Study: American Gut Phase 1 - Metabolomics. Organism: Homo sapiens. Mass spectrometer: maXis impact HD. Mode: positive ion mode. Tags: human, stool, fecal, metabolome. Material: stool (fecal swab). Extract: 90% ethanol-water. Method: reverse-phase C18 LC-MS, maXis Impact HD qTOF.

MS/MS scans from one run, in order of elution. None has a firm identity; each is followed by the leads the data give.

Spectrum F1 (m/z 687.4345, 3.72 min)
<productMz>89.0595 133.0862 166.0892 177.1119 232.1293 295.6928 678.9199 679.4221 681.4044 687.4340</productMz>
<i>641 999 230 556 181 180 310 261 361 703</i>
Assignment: Small ions: 89.0595 C4H9O2+. Commonly read as 89.0595 (polyethylene glycol unit), though other structures fit.

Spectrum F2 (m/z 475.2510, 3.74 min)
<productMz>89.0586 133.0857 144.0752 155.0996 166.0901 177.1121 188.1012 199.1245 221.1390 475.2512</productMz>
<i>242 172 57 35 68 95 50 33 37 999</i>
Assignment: Ion C21H40NaO10+, likely [M+Na]+ of C21H40O10; structure open. This ion alone may not settle the call. Confidence 0.82.
Fragment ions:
89.0586 C4H9O2+
221.1390 C10H21O5+
475.2512 precursor

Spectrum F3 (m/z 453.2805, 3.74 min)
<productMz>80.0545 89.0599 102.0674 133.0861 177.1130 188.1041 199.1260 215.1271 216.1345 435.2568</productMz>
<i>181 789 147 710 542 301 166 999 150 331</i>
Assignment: Small ions: 89.0599 C4H9O2+. Commonly read as 89.0599 (polyethylene glycol unit), though other structures fit.

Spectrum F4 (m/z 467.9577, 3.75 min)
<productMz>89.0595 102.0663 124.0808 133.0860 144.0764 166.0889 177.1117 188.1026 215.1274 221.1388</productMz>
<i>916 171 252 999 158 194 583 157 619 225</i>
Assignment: Small ions: 89.0595 C4H9O2+. Commonly read as 89.0595 (polyethylene glycol unit), though other structures fit.

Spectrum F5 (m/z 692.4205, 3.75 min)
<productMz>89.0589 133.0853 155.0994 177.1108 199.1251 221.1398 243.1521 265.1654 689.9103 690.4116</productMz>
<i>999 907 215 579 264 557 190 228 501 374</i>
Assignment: Ion formula probably C34H62NO13+. This scan alone may not settle the call. Confidence 0.83.
Fragment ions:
89.0589 C4H9O2+
221.1398 C13H19NO2+•
265.1654 C12H25O6+

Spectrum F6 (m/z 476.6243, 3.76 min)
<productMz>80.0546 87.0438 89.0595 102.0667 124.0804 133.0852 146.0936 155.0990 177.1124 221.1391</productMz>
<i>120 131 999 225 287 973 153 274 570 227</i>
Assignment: Small ions: 89.0595 C4H9O2+, 87.0438 C4H7O2+. Commonly read as 89.0595 (polyethylene glycol unit), though other structures fit.

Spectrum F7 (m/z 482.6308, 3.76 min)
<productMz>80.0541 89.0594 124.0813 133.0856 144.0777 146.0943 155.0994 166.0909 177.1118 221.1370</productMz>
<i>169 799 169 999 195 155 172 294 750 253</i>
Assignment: Small ions: 89.0594 C4H9O2+. Commonly read as 89.0594 (polyethylene glycol unit), though other structures fit.

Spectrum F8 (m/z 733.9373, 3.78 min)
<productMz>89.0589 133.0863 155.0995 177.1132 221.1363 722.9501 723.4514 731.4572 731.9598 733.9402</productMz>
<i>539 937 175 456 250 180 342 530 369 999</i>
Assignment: Small ions: 89.0589 C4H9O2+. Commonly read as 89.0589 (polyethylene glycol unit), though other structures fit.

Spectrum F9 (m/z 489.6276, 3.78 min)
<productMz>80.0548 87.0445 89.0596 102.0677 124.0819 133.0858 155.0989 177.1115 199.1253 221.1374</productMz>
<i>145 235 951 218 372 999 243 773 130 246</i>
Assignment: Small ions: 89.0596 C4H9O2+, 87.0445 C4H7O2+. Commonly read as 89.0596 (polyethylene glycol unit), though other structures fit.

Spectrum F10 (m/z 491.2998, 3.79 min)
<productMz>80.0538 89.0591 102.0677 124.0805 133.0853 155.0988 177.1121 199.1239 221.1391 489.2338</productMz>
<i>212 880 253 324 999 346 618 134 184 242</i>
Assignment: Ion formula probably C28H43O7+. This ion alone may not settle the call. Confidence 0.64.

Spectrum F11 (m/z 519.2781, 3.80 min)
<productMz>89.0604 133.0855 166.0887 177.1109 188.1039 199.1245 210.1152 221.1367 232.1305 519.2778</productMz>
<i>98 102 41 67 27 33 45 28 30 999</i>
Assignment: Ion formula probably C25H43O11+. This scan alone may not settle the call. Confidence 0.90.
Chance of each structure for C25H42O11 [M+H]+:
O=Cc1ccc(OCCOCCOCCOCCOCCOCCOCCOCCOCCO)cc1 0.17
other 0.83
Fragment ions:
89.0604 C4H9O2+
221.1367 C10H21O5+
519.2778 precursor

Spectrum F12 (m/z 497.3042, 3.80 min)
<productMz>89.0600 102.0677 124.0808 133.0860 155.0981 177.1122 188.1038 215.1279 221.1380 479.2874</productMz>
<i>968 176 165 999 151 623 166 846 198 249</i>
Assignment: Small ions: 89.0600 C4H9O2+. Commonly read as 89.0600 (polyethylene glycol unit), though other structures fit.

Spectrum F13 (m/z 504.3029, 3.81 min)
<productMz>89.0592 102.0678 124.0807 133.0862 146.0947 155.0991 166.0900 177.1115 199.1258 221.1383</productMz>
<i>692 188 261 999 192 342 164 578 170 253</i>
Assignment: Ion formula probably C21H46NO12+. This scan alone may not settle the call. Confidence 0.80.
Fragment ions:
89.0592 C4H9O2+
221.1383 C10H21O5+

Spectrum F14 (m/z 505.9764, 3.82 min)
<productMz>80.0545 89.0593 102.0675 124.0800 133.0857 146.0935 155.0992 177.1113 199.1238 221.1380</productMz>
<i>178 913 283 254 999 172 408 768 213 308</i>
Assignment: Small ions: 89.0593 C4H9O2+. Commonly read as 89.0593 (polyethylene glycol unit), though other structures fit.

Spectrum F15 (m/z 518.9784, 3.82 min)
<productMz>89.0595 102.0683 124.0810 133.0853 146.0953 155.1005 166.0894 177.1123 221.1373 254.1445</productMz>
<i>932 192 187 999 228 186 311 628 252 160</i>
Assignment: Small ions: 146.0953 C10H12N+, 89.0595 C4H9O2+. Commonly read as 89.0595 (polyethylene glycol unit), though other structures fit.

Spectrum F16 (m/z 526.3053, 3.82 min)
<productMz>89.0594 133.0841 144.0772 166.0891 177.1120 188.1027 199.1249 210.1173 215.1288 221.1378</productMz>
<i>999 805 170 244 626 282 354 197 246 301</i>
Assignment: Small ions: 89.0594 C4H9O2+. Commonly read as 89.0594 (polyethylene glycol unit), though other structures fit.

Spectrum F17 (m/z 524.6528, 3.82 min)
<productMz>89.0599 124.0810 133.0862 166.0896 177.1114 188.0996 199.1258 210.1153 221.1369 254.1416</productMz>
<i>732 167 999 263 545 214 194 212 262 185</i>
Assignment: Small ions: 89.0599 C4H9O2+. Commonly read as 89.0599 (polyethylene glycol unit), though other structures fit.

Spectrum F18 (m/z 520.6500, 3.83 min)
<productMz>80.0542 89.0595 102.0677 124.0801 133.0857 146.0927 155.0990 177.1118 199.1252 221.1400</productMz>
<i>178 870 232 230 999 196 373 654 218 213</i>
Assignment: Small ions: 89.0595 C4H9O2+. Commonly read as 89.0595 (polyethylene glycol unit), though other structures fit.

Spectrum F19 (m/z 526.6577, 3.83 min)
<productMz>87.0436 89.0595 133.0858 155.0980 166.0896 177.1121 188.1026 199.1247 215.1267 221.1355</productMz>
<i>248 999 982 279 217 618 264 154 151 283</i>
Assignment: Small ions: 89.0595 C4H9O2+, 87.0436 C4H7O2+. Commonly read as 89.0595 (polyethylene glycol unit), though other structures fit.

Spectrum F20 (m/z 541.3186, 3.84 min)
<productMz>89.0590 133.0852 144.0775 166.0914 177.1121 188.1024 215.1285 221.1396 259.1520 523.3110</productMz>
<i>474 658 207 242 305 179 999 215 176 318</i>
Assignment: Ion formula probably C25H49O12+. Confidence 0.71.
Chance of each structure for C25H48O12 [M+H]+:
O=C(O)CCCCCCCC(=O)OCCOCCOCCOCCOCCOCCOCCOCCO (in silico) 0.17
other 0.83
Fragment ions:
89.0590 C4H9O2+
215.1285 C11H19O4+
259.1520 C13H23O5+
523.3110 C25H47O11+

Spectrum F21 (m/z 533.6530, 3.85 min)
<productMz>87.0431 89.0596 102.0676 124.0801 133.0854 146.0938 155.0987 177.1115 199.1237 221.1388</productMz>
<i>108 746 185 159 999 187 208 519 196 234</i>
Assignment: Small ions: 89.0596 C4H9O2+, 87.0431 C4H7O2+. Commonly read as 89.0596 (polyethylene glycol unit), though other structures fit.

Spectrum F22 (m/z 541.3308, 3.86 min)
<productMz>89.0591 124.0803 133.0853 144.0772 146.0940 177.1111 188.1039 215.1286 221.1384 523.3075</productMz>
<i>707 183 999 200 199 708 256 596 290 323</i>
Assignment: Ion formula probably C27H50NaO9+. This spectrum alone may not be enough to confirm it. Confidence 0.56.
Chance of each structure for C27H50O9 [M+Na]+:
CCCCCCCCC(CC(=O)O)OC(=O)CC(CCCCCCC)OC1OC(C)C(O)C(O)C1O (in silico) 0.08
CCCCCCCC(CC(=O)OC)OC(=O)CC(CCCCCCC)OC1OC(C)C(O)C(O)C1O (in silico) 0.03
other 0.89
Fragment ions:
89.0591 C4H9O2+
215.1286 C11H19O4+
221.1384 C10H21O5+

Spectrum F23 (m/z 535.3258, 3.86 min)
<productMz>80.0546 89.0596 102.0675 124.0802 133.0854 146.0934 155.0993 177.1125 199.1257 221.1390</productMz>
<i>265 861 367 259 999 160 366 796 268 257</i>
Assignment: Small ions: 89.0596 C4H9O2+. Commonly read as 89.0596 (polyethylene glycol unit), though other structures fit.

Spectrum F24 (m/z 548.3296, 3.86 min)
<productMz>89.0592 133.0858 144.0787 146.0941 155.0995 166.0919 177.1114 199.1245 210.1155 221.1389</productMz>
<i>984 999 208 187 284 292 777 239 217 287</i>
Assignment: Small ions: 89.0592 C4H9O2+. Commonly read as 89.0592 (polyethylene glycol unit), though other structures fit.

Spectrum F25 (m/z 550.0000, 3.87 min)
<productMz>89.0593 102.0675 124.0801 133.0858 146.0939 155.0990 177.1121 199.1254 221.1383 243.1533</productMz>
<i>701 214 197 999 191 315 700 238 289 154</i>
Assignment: Small ions: 89.0593 C4H9O2+. Commonly read as 89.0593 (polyethylene glycol unit), though other structures fit.

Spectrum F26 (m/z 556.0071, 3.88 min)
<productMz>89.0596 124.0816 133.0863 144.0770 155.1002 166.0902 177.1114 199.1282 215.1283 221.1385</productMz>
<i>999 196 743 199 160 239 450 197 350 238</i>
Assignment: Small ions: 89.0596 C4H9O2+. Commonly read as 89.0596 (polyethylene glycol unit), though other structures fit.

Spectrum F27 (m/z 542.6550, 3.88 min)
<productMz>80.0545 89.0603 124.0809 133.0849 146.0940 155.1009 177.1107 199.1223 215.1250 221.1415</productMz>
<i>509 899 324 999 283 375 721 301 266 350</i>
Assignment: Small ions: 89.0603 C4H9O2+. Commonly read as 89.0603 (polyethylene glycol unit), though other structures fit.

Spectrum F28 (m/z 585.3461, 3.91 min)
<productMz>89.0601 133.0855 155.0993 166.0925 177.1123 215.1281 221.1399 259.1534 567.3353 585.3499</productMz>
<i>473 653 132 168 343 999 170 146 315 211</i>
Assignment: Ion C27H53O13+, likely [M+H]+ of C27H52O13; structure open. Confidence 0.77.
Chance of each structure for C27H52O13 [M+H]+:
O=C(O)CCCCCCCC(=O)OCCOCCOCCOCCOCCOCCOCCOCCOCCO (in silico) 0.10
C#CCOCCOCCOCCOCCOCCOCCOCCOCCOCCOCCOCCOCCO 0.06
other 0.84
Fragment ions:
89.0601 C4H9O2+
215.1281 C11H19O4+
259.1534 C13H23O5+
567.3353 C27H51O12+
585.3499 precursor

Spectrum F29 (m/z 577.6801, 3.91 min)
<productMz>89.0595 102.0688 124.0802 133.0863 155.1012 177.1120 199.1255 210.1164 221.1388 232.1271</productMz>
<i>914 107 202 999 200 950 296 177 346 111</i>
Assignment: Small ions: 89.0595 C4H9O2+. Commonly read as 89.0595 (polyethylene glycol unit), though other structures fit.

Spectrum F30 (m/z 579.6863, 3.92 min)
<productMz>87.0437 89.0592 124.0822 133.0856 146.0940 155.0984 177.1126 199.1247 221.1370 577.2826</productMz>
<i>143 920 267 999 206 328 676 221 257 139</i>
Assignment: Small ions: 89.0592 C4H9O2+, 87.0437 C4H7O2+. Commonly read as 89.0592 (polyethylene glycol unit), though other structures fit.
